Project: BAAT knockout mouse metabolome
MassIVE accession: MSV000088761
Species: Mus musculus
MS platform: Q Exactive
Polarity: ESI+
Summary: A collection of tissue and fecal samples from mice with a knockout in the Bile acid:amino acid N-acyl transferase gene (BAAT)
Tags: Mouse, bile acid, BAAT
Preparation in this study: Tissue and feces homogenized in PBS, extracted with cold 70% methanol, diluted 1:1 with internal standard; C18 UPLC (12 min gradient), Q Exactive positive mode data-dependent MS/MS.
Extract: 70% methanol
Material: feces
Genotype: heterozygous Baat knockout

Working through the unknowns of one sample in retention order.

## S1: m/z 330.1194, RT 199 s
70.0651 152 C4H8N+
72.0806 41 C4H10N+
84.0805 35
86.0962 58
104.0490 34
105.0572 237 C7H7N+•
116.0705 55 C5H10NO2+
120.0445 51 C7H6NO+
132.0443 999 C8H6NO+
133.0519 43
137.0470 152 C7H7NO2+•
216.1132 43 C12H14N3O+
244.1078 211 C13H14N3O2+ loss of C2H2N2O2
330.1183 228 C15H16N5O4+ precursor
Result: Ion C15H16N5O4+, likely [M+H]+ of C15H15N5O4; structure open.

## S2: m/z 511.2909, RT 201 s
58.0652 57 C3H8N+
70.0651 150 C4H8N+
72.0806 89 C4H10N+
84.0807 346 C5H10N+
86.0962 54 C5H12N+
110.0712 44 C5H8N3+
112.1119 532 C7H14N+
129.1387 223 C7H17N2+
155.1173 44 C8H15N2O+
267.0645 92 C16H11O4+
366.1326 43 C21H20NO5+
437.2084 73
494.2646 42 C28H36N3O5+ loss of NH3
511.2915 999 C28H39N4O5+ precursor
Result: Best ion formula, uncertain: C28H39N4O5+. Another ion of the same compound would help confirm this.

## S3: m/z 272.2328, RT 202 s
55.0544 152 C4H7+
70.0651 321 C4H8N+
72.0806 197 C4H10N+
84.0808 60 C5H10N+
100.0756 593 C5H10NO+
100.1120 997 C6H14N+
114.0661 315 C4H8N3O+
116.0702 74
142.1227 151 C8H16NO+
155.0813 69
209.1644 200 C12H21N2O+ loss of C2H9NO
227.1749 999 C12H23N2O2+ loss of C2H7N
254.1014 58
272.2326 502 C14H30N3O2+ precursor
Result: Ion C14H30N3O2+, likely [M+H]+ of C14H29N3O2; structure open. This scan alone may not settle the call.
Candidates for C14H29N3O2 [M+H]+, with the chance of each: CCCCC(=O)NCCCCNCCCNC(C)=O (in silico) (0.13) | CCCCC(=O)NCCCNCCCCNC(C)=O (in silico) (0.04) | other (0.83)
